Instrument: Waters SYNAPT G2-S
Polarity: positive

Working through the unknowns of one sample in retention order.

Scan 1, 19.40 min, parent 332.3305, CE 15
58.066 4 C3H8N+
91.054 13 C7H7+
92.057 2
95.096 4
181.943 3
194.962 7
195.061 2
196.951 2
212.969 7
238.189 5
240.268 37 C16H34N+ (loss of C7H8)
241.273 5
254.963 3
272.930 3
272.937 3
274.918 2
314.936 3
332.333 100 C23H42N+ (precursor)
Tentatively Benzyl-dimethyl-tetradecylammonium, CCCCCCCCCCCCCC[N+](C)(C)Cc1ccccc1 or a related isomer (C23H42N, [M]+). Likely class: Benzene and substituted derivatives. This scan alone may not settle the call.
Possible structures (probability): Benzyl-dimethyl-tetradecylammonium, CCCCCCCCCCCCCC[N+](C)(C)Cc1ccccc1 as [M]+, p=52%; N-benzyl-14-methylpentadecan-1-amine, CC(C)CCCCCCCCCCCCCNCc1ccccc1 as [M+H]+, p=6%; Piptamine(antibiotic), CCCCCCCCCCCCCCCN(C)Cc1ccccc1 as [M+H]+, p=5%; other, p=37%

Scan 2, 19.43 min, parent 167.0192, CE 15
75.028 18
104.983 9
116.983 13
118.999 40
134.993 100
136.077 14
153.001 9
Mass differences fit CH4O to 134.993. Ranked ion formulas (unconfirmed): C5H11O2S2+ 0.55. If right, neutral C5H10O2S2, [M+H]+. Under C5H11O2S2+: main product ions: 134.993 C4H7OS2+, 118.999 C4H7S2+, 116.983 C4H5S2+, 104.983 C3H5S2+.

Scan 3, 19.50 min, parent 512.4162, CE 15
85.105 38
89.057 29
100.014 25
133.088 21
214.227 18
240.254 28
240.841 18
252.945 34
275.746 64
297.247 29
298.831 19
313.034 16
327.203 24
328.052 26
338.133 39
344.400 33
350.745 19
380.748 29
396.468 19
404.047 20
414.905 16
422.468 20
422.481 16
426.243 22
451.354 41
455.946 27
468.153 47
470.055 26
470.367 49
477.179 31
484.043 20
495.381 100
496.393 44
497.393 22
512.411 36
Ion formula probably C26H58NO8+. The call may need more than this one scan. Much of the strong signal is not assigned to this ion.

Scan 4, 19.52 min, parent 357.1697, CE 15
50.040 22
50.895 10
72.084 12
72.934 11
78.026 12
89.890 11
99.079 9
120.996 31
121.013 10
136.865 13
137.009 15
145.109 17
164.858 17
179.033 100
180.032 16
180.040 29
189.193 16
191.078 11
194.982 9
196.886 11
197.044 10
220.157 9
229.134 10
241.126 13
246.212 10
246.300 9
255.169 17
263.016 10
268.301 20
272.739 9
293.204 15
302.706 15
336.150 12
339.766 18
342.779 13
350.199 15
Ion formula probably C21H25O5+. Much of the strong signal is not assigned to this ion.

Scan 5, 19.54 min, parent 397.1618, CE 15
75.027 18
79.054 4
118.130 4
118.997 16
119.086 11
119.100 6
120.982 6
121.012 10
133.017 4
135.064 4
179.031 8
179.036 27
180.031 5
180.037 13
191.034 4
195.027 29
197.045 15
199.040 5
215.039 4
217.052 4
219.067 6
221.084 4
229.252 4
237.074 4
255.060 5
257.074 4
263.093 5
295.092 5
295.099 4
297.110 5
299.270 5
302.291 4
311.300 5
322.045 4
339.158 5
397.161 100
No confident match or formula.

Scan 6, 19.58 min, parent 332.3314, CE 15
91.054 17 C7H7+
131.030 3
148.111 4 C10H14N+ (loss of C13H28)
194.957 3
212.087 3
219.238 4
222.932 3
240.268 64 C16H34N+ (loss of C7H8)
241.273 23
246.166 4
254.922 4
258.807 9
261.019 13
272.934 8
272.971 4
290.218 12
294.917 7
317.090 6
332.330 100 C23H42N+ (precursor)
Tentatively Benzyl-dimethyl-tetradecylammonium, CCCCCCCCCCCCCC[N+](C)(C)Cc1ccccc1 or a related isomer (C23H42N, [M]+). Likely class: Benzene and substituted derivatives. This scan alone may not settle the call.
Possible structures (probability): Benzyl-dimethyl-tetradecylammonium, CCCCCCCCCCCCCC[N+](C)(C)Cc1ccccc1 as [M]+, p=52%; N-benzyl-14-methylpentadecan-1-amine, CC(C)CCCCCCCCCCCCCNCc1ccccc1 as [M+H]+, p=6%; Piptamine(antibiotic), CCCCCCCCCCCCCCCN(C)Cc1ccccc1 as [M+H]+, p=5%; other, p=37%

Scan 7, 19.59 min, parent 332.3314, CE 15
74.042 4
91.054 20 C7H7+
138.127 6 C9H16N+ (loss of C14H26)
170.154 8
183.104 10
192.047 7
194.957 15
195.971 7
240.270 68 C16H34N+ (loss of C7H8)
241.268 4
241.275 5
252.949 5
254.945 5
332.332 100 C23H42N+ (precursor)
Tentatively Benzyl-dimethyl-tetradecylammonium, CCCCCCCCCCCCCC[N+](C)(C)Cc1ccccc1 or a related isomer (C23H42N, [M]+). Likely class: Benzene and substituted derivatives. This scan alone may not settle the call.
Possible structures (probability): Benzyl-dimethyl-tetradecylammonium, CCCCCCCCCCCCCC[N+](C)(C)Cc1ccccc1 as [M]+, p=52%; N-benzyl-14-methylpentadecan-1-amine, CC(C)CCCCCCCCCCCCCNCc1ccccc1 as [M+H]+, p=6%; Piptamine(antibiotic), CCCCCCCCCCCCCCCN(C)Cc1ccccc1 as [M+H]+, p=5%; other, p=37%

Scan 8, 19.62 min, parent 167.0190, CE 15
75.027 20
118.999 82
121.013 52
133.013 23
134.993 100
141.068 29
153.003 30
Reads as magnesium adduct ion (MgC3H10NO3Cl+).

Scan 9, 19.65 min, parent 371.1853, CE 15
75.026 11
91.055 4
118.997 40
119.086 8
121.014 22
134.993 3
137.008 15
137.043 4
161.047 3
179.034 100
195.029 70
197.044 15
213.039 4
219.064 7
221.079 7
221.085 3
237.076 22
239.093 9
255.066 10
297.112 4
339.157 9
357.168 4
Ranked ion formulas (unconfirmed): C22H27O5+ 0.71. Under C22H27O5+: assigned ions: 357.168 C21H25O5+, 339.157 C21H23O4+, 297.112 C18H17O4+, 255.066 C15H11O4+, 239.093 C12H15O5+, 237.076 C12H13O5+, 221.079 C12H13O4+, 219.064 C12H11O4+, 197.044 C9H9O5+, 195.029 C9H7O5+, 179.034 C9H7O4+, 121.014 C3H5O5+, 119.086 C9H11+, 118.997 C3H3O5+.

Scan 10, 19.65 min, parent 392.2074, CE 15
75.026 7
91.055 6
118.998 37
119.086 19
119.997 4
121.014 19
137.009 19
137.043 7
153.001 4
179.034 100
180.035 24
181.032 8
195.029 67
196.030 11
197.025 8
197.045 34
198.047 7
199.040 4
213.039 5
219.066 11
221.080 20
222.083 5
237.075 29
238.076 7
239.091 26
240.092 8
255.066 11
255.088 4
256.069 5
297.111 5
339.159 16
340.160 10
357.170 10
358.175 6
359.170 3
No annotation.

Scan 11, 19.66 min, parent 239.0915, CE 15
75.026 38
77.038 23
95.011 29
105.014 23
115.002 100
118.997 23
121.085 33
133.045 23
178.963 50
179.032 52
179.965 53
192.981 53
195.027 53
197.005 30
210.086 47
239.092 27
Mass differences fit C6H10O5 to 77.038.

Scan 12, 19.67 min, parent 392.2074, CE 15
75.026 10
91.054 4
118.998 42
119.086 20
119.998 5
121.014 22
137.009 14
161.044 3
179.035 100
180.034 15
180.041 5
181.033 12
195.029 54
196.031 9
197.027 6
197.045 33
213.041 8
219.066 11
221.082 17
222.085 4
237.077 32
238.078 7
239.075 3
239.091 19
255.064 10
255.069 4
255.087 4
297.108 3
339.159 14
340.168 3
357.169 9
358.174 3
Ranked ion formulas (unconfirmed): C18H34NO6S+ 0.14.

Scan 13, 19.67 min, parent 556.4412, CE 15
68.058 14
89.061 24 C4H9O2+
97.100 17 C7H13+
133.086 49 C6H13O3+
135.104 23
165.058 18
177.109 19
196.134 49 C11H18NO2+
239.152 12
257.246 13 C16H33O2+
294.349 25
309.194 22
325.155 13
327.175 31
330.854 17
371.229 17 C16H35O9+ (loss of C12H27N)
386.223 12
432.871 29
451.366 33 C24H51O7+ (loss of C4H11NO2)
516.284 17
536.492 12
539.414 100 C28H59O9+ (loss of NH3)
539.428 14
540.409 29 C27H58NO9+ (loss of CH4)
540.424 27
556.446 17 C28H62NO9+ (precursor)
Ion formula probably C28H62NO9+.

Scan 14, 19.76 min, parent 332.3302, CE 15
71.003 8
79.055 4 C6H7+
91.055 5 C7H7+
109.077 6
119.087 4
179.935 4
181.013 3
195.027 9
240.143 8
240.266 58 C16H34N+ (loss of C7H8)
240.295 8
241.265 5
241.273 20
244.238 3
274.919 3
298.003 6
332.328 100 C23H42N+ (precursor)
Tentatively Benzyl-dimethyl-tetradecylammonium, CCCCCCCCCCCCCC[N+](C)(C)Cc1ccccc1 or a related isomer (C23H42N, [M]+).
Possible structures (probability): Benzyl-dimethyl-tetradecylammonium, CCCCCCCCCCCCCC[N+](C)(C)Cc1ccccc1 as [M]+, p=54%; N-benzylhexadecan-1-amine, CCCCCCCCCCCCCCCCNCc1ccccc1 as [M+H]+, p=4%; Piptamine(antibiotic), CCCCCCCCCCCCCCCN(C)Cc1ccccc1 as [M+H]+, p=4%; other, p=38%

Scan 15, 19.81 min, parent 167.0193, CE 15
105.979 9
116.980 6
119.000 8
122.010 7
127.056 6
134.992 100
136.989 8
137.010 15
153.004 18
Mass differences fit CH2O to 137.010, CH4O to 134.992. Ranked ion formulas (unconfirmed): C5H11O2S2+ 0.47.
